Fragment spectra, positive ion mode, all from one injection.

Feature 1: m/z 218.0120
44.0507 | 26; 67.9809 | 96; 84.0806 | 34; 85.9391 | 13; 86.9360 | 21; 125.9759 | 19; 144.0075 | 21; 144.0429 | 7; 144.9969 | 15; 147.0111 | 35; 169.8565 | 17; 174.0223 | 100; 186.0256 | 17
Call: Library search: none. No confident formula. Neutral losses: CO2 to 174.0223. It comes off at 274 s.

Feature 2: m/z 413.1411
71.0496 | 8 <C4H7O+>; 120.0744 | 6; 136.0618 | 65 <C5H6N5+ protonated adenine>; 137.0575 | 7; 153.9017 | 7; 157.8940 | 6; 159.0916 | 15 <C10H11N2+>; 162.0398 | 27; 175.0336 | 7 <C5H7N2O5+>; 246.9801 | 3; 254.9214 | 5; 264.9534 | 5; 266.9721 | 11; 281.0999 | 100; 281.3347 | 5; 282.1001 | 10; 282.9114 | 6; 284.9346 | 3; 291.9897 | 7; 292.0633 | 4; 294.0807 | 3; 308.9222 | 3; 356.2806 | 5; 366.9923 | 3; 382.7214 | 8; 394.9628 | 4; 396.1210 | 5
Call: Likely N6-Threonylcarbamoyladenosine, CC(O)C(NC(=O)Nc1ncnc2c1ncn2C1OC(CO)C(O)C1O)C(=O)O (C15H20N6O8, [M+H]+). Class: Purine nucleosides. It comes off at 274 s.
Ranked candidates for C15H20N6O8 [M+H]+: N6-Threonylcarbamoyladenosine, CC(O)C(NC(=O)Nc1ncnc2c1ncn2C1OC(CO)C(O)C1O)C(=O)O (79%); something else (21%)

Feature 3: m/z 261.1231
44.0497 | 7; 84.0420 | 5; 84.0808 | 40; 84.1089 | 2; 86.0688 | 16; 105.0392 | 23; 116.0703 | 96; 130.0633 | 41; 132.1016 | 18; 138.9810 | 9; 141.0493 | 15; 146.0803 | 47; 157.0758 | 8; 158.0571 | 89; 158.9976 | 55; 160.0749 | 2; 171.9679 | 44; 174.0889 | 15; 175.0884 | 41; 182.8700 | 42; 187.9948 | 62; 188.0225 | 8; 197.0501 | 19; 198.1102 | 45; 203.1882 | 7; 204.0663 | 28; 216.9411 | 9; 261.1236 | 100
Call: Likely formula C14H16N2O3 ([M+H]+, ion C14H17N2O3+). Much of the strong signal is not assigned to this ion. It comes off at 275 s.

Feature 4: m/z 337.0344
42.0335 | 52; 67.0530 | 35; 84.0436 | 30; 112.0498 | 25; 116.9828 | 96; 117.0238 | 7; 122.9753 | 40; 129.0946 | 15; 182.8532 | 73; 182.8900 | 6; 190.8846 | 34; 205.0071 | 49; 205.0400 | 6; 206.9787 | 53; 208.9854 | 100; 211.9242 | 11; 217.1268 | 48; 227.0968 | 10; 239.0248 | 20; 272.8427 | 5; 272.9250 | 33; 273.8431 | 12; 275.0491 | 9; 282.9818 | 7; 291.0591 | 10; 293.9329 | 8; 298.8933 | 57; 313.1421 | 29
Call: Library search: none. No confident formula. Small ions: 112.0498 C4H6N3O+, 84.0436 C4H6NO+, 42.0335 C2H4N+. Commonly read as 84.0436 (glutamate or glutamine fragment), though other structures fit. It comes off at 276 s.

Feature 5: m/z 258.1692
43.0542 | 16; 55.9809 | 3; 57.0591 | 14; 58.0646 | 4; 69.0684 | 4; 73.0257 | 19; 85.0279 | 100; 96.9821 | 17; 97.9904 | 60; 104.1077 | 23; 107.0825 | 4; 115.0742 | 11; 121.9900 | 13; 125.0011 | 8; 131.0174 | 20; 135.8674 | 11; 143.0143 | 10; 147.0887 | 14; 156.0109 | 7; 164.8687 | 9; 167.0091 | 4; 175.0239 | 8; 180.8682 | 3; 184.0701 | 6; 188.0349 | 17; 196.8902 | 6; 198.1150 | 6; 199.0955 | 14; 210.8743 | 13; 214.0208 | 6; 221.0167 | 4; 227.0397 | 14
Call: Tentatively the lipid CAR 6:1 (C13H23NO4, [M+H]+). Much of the strong signal is not assigned to this ion. It comes off at 279 s.

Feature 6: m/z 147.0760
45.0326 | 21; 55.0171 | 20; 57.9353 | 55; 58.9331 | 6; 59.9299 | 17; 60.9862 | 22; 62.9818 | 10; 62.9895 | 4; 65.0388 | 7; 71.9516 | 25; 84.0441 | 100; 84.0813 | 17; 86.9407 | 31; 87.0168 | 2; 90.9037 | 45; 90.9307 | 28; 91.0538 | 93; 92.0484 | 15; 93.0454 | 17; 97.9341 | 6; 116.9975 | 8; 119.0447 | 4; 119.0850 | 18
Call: Tentative composition C5H11N2O3+. Much of the strong signal is not assigned to this ion. It comes off at 282 s.

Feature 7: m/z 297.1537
45.0339 | 100 <C2H5O+>; 59.0511 | 12; 70.0645 | 6; 87.0440 | 31 <C4H7O2+>; 89.0596 | 36 <C4H9O2+>; 98.0245 | 10; 103.0391 | 21 <C4H7O3+>; 104.0776 | 3; 113.0596 | 8 <C6H9O2+>; 121.0981 | 3; 131.0706 | 17 <C6H11O3+>; 132.0744 | 3; 133.0865 | 10 <C6H13O3+>; 147.0661 | 8; 156.0141 | 8; 156.9590 | 3; 160.9487 | 3; 163.0067 | 7; 173.1316 | 3; 177.1269 | 7; 183.8928 | 8; 192.8931 | 3; 192.9990 | 4; 208.9982 | 19; 211.0656 | 8; 219.0842 | 9; 222.8815 | 9; 226.0974 | 17; 226.8713 | 4; 234.7582 | 6; 239.0827 | 7; 242.8894 | 10; 249.0368 | 6; 251.0413 | 16; 253.0635 | 25; 281.0440 | 5
Call: Tentative composition C12H25O8+. It comes off at 282 s.

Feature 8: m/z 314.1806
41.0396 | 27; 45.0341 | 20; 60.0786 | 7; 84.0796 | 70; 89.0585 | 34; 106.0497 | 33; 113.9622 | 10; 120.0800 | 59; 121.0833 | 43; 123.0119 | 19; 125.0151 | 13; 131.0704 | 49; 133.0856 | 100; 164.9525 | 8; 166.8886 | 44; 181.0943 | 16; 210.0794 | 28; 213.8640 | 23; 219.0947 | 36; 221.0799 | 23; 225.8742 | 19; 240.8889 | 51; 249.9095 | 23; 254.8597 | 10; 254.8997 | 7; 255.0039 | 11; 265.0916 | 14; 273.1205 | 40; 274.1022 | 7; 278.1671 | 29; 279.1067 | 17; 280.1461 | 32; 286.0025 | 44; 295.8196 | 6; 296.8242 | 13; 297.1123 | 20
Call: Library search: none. No confident formula. Small ions: 133.0856 C6H13O3+, 106.0497 C3H8NO3+, 45.0341 C2H5O+. Commonly read as 133.0856 (polyethylene glycol unit), though other structures fit. It comes off at 283 s.

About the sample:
Organism or sample type: Homo sapiens
Mass spectrometer: 6545 Q-TOF LC/MS
Study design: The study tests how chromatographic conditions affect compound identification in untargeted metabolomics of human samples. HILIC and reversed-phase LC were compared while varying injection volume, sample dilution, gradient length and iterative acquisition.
Sample metadata: dose: 5 uL injection; method: reversed-phase LC
Project: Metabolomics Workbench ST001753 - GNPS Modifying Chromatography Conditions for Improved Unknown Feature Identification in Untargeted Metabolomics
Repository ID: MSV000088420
